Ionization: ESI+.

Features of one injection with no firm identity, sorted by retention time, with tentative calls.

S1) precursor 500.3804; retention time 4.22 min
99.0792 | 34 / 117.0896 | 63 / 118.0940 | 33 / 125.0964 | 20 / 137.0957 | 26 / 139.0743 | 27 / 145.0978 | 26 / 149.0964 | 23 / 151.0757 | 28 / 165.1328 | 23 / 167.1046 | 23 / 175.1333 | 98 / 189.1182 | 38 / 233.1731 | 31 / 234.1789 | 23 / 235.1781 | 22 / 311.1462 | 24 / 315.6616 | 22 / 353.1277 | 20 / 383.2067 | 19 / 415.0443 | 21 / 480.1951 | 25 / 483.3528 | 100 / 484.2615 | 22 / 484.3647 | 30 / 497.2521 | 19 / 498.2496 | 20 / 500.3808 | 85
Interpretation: Best ion formula, uncertain: C24H54NO9+. A better scan would help confirm this.

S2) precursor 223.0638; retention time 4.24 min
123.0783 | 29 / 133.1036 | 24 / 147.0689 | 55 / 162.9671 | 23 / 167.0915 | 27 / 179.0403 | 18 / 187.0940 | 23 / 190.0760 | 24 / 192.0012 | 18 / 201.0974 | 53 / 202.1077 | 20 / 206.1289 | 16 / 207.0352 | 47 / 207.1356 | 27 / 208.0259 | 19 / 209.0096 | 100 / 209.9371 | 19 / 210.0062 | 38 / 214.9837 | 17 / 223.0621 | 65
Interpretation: Reads as siloxane background ion. A better scan would help confirm this. Confidence 0.93.

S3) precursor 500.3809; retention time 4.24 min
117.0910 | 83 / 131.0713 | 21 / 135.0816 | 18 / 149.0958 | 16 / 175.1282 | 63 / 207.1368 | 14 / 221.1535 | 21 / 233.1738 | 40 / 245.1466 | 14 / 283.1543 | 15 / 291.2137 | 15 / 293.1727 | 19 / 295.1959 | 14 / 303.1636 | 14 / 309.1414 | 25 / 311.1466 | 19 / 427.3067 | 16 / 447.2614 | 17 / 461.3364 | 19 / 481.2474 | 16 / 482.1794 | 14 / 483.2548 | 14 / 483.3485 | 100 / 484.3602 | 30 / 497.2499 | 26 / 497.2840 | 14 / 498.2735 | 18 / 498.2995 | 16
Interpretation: Small ions: 149.0958 C10H13O+, 117.0910 C6H13O2+. No confident formula. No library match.

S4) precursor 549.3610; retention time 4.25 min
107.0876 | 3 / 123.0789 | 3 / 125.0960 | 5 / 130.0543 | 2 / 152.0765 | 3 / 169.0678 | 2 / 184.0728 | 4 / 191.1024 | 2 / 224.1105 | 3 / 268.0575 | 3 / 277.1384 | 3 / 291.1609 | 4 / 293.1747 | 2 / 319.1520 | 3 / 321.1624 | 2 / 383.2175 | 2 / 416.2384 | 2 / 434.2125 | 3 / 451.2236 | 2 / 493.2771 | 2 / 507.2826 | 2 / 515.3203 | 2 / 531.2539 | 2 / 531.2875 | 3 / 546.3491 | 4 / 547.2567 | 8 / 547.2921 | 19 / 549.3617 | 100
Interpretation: Small ions: 125.0960 C8H13O+. No confident formula. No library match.

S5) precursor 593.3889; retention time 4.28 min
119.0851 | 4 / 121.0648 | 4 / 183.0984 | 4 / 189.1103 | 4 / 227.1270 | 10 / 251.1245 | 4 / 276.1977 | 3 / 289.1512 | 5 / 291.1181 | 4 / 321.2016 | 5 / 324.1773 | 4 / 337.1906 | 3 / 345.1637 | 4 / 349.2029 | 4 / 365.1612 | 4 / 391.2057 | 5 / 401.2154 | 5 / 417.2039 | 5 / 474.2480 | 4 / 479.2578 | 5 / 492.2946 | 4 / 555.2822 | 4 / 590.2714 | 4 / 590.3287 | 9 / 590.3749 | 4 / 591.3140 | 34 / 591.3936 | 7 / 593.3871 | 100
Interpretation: Small ions: 121.0648 C8H9O+, 119.0851 C9H11+. No confident formula. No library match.

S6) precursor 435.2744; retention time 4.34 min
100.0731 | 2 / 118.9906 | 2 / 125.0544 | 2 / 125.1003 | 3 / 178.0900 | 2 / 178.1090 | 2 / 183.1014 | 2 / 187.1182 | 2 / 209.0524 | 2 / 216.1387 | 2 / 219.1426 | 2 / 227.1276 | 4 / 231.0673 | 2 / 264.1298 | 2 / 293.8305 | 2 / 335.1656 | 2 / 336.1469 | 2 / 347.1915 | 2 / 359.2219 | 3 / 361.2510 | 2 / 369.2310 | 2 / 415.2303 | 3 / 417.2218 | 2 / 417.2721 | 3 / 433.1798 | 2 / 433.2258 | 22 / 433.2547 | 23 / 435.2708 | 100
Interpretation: Best ion formula, uncertain: C25H39O6+. A better scan would help confirm this.

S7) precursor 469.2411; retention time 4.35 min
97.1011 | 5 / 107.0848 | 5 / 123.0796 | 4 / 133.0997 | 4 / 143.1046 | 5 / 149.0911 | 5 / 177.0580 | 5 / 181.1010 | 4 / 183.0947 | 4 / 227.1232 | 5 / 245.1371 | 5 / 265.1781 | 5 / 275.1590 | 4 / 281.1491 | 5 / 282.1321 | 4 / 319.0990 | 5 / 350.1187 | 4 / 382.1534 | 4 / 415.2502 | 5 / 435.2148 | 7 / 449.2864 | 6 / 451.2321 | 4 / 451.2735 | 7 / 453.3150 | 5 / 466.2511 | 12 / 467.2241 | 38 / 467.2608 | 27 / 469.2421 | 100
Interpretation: Best ion formula, uncertain: C22H38NaO9+. Another ion of the same compound would help confirm this.

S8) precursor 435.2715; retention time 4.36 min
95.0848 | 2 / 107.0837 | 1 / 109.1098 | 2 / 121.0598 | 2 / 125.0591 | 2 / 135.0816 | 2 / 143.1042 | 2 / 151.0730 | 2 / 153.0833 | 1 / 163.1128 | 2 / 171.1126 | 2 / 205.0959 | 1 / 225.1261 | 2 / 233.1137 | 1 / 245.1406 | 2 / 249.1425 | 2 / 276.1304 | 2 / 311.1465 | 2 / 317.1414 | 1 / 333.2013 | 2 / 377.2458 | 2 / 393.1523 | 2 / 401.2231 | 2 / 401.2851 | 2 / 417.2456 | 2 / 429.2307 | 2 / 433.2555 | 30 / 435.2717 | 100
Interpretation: Best ion formula, uncertain: C23H40NaO6+. A better scan would help confirm this.

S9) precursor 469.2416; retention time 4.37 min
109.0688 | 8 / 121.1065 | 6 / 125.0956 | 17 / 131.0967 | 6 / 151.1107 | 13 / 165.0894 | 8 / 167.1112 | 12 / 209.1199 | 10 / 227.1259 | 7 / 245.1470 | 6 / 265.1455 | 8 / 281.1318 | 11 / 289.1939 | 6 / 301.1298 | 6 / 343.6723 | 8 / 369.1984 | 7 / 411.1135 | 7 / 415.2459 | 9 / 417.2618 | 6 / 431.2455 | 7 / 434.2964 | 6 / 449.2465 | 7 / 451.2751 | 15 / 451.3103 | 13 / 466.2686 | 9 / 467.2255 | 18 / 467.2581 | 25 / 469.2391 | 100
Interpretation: Best ion formula, uncertain: C23H34N4NaO5+. Another ion of the same compound would help confirm this.

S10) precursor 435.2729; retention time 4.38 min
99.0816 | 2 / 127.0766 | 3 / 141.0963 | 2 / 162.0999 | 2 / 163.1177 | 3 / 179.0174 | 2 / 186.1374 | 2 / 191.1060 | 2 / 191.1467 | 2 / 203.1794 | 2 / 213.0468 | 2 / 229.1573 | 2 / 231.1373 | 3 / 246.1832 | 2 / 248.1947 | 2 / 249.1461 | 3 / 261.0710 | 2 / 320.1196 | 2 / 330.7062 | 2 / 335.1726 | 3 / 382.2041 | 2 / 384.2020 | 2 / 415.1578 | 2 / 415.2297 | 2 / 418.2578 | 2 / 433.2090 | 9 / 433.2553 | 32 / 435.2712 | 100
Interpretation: Best ion formula, uncertain: C23H40NaO6+. A better scan would help confirm this.

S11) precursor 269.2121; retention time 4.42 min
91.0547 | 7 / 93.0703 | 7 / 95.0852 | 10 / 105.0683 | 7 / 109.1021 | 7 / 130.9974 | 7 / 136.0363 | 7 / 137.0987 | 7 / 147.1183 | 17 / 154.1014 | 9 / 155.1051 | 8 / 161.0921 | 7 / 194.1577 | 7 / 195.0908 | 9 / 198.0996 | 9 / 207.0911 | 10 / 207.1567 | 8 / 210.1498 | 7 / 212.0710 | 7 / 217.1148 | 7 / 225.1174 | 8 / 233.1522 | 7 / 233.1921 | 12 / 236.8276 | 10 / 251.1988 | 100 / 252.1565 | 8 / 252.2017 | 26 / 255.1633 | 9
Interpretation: Composition C16H29O3+; not identified further. A better scan would help confirm this.

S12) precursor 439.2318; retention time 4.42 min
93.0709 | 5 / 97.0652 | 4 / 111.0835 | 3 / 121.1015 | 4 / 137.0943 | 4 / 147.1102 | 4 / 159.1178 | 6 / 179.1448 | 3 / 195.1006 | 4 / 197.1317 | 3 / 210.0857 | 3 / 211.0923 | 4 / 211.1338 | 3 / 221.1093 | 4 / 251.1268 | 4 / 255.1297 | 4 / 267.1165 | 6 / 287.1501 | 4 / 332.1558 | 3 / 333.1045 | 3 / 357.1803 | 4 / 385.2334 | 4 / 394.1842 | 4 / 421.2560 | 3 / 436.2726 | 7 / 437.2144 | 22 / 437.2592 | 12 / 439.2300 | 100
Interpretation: Small ions: 121.1015 C9H13+, 97.0652 C6H9O+. No confident formula. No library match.

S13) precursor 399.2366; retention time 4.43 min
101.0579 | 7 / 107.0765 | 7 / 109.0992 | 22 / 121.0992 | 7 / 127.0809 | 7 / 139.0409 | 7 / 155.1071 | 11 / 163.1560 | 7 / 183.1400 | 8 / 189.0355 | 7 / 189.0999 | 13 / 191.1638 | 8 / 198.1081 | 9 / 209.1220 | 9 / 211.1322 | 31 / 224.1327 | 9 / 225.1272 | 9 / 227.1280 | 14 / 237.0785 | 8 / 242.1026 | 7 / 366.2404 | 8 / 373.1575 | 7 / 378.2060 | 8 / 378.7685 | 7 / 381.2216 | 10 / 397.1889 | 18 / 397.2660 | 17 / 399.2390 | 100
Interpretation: Best ion formula, uncertain: C21H35O7+. A better scan would help confirm this.

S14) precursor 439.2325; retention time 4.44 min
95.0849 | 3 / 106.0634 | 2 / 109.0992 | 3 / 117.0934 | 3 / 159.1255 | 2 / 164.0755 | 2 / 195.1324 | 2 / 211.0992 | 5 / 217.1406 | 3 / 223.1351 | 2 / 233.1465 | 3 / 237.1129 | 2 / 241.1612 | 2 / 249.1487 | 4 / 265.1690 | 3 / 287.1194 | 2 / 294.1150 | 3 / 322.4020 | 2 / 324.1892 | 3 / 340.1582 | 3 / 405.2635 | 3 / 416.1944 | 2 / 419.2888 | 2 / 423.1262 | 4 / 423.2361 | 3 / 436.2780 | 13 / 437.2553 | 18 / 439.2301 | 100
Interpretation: Small ions: 95.0849 C7H11+. No confident formula. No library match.

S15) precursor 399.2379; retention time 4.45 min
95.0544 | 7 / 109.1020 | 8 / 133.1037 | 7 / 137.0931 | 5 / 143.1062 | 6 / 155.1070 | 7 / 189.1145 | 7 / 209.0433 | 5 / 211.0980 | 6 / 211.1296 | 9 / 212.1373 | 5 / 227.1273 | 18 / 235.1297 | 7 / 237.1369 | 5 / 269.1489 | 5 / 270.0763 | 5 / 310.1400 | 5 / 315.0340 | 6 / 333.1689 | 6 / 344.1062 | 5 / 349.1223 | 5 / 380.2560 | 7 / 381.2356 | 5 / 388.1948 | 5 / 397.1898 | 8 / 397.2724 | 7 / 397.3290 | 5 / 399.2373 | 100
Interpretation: Best ion formula, uncertain: C21H35O7+. A better scan would help confirm this.

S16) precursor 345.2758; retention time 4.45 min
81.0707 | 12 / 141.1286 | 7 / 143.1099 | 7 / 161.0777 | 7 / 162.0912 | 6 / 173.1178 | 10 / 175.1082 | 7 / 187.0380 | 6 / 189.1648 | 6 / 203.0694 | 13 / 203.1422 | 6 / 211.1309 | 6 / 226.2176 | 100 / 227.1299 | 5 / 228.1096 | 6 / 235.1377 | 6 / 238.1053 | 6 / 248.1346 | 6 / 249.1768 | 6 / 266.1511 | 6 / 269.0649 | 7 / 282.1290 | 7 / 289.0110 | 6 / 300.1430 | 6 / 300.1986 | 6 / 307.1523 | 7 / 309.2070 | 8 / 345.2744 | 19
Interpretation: Best ion formula, uncertain: C18H37N2O4+. A better scan would help confirm this.

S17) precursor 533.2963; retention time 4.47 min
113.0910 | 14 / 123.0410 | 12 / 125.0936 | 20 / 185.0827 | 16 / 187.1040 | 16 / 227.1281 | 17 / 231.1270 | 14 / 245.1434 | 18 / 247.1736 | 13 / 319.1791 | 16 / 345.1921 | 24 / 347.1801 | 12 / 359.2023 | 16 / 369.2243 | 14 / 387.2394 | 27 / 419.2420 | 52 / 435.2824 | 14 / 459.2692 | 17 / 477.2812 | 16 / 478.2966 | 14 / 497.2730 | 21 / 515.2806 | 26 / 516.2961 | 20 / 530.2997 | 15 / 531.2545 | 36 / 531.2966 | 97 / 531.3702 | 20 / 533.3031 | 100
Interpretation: Precursor loses 2 H2O to 497.2730, C6H10O4 to 387.2394. No confident formula. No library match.

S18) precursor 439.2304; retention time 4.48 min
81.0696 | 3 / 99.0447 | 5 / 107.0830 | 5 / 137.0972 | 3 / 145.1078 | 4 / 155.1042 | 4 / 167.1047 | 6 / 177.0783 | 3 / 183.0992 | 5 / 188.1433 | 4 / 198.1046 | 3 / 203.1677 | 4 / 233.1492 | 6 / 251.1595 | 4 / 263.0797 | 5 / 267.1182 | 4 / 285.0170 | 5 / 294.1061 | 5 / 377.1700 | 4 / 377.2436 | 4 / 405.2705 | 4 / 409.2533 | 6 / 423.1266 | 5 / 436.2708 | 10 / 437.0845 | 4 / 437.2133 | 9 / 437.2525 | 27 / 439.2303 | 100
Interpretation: Small ions: 145.1078 C5H13N4O+, 81.0696 C6H9+. No confident formula. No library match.

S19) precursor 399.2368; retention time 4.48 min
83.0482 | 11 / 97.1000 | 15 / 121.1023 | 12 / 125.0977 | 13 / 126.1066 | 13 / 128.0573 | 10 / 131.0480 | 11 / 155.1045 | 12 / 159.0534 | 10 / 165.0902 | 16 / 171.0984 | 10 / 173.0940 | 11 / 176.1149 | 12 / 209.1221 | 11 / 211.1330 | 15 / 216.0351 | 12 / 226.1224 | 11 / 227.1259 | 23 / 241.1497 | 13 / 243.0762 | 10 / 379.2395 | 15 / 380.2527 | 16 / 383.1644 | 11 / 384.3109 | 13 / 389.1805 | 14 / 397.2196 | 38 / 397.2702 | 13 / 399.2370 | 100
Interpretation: Best ion formula, uncertain: C21H35O7+. A better scan would help confirm this.
